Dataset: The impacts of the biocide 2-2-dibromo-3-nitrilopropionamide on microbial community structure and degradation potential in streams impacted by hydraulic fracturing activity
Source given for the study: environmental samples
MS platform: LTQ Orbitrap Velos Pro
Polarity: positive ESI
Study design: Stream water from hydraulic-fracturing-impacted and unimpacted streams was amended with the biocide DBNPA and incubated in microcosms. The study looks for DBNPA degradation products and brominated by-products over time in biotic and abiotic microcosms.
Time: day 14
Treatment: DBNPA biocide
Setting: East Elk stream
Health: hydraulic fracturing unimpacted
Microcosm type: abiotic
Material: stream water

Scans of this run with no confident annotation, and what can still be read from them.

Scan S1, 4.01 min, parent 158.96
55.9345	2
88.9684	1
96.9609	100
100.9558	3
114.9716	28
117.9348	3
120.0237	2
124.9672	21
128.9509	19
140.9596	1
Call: Reads as inorganic or metal-containing ion. Confidence 0.80.

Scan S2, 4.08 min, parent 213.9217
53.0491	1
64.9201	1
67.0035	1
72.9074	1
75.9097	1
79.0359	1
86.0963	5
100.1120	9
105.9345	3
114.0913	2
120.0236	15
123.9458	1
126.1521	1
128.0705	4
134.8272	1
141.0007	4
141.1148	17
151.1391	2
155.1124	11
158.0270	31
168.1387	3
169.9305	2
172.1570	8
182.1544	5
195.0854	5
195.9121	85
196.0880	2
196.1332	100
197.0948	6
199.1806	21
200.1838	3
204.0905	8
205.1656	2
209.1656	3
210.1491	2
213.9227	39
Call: No annotation.

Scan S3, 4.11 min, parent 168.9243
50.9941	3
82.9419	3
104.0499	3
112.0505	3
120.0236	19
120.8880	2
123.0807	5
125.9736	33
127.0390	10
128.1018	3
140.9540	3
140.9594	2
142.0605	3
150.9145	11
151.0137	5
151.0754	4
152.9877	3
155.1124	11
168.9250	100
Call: Probably not a sample metabolite as such: iron adduct ion, FeCH5O4S+. This scan alone may not settle the call. Confidence 0.65.

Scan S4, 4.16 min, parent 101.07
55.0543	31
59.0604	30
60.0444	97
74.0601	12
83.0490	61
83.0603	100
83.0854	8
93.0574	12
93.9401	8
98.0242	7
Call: No confident match or formula.

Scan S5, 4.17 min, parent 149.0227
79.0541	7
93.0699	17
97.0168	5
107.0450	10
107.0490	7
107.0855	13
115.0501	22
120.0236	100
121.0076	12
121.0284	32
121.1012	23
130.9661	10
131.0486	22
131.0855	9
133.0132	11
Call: No confident match or formula.

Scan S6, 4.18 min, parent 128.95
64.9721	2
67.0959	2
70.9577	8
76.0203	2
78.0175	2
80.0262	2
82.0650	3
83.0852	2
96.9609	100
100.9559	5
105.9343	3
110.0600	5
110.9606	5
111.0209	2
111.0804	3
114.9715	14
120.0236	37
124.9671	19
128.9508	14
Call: Reads as inorganic or metal-containing ion. Confidence 0.80.

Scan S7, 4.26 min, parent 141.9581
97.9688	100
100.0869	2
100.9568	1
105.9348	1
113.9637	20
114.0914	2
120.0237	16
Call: Reads as inorganic or metal-containing ion. Confidence 0.80.

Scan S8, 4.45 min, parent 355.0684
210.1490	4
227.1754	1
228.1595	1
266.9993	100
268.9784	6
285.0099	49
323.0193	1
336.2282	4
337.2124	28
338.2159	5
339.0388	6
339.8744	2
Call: Reads as siloxane background ion. Confidence 0.95.

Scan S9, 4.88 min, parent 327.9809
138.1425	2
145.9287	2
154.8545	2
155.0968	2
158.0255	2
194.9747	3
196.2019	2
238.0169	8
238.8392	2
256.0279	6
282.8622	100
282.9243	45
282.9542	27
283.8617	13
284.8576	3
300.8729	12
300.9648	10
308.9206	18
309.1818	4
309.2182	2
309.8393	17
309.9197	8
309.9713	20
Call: Reads as inorganic or metal-containing ion. Confidence 0.80.

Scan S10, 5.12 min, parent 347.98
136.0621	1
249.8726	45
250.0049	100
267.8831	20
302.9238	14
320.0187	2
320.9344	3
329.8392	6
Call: Unassigned.

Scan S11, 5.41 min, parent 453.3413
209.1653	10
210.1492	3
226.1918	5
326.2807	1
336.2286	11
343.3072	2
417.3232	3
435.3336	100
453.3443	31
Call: Unassigned.

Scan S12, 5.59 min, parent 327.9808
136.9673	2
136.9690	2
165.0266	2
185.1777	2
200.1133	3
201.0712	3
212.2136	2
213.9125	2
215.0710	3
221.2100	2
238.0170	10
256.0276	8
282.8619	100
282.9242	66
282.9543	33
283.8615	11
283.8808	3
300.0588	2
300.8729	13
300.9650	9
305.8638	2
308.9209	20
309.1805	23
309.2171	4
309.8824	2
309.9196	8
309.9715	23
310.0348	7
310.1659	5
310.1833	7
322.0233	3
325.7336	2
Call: Reads as inorganic or metal-containing ion. Confidence 0.80.

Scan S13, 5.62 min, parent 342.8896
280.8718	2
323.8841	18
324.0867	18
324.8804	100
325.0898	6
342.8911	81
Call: Reads as inorganic or metal-containing ion. Confidence 0.80.

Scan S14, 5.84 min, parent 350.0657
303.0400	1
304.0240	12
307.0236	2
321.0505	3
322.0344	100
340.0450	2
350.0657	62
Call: Unknown.

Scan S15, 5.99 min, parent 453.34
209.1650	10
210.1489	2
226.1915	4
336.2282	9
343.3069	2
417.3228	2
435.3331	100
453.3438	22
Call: Unknown.
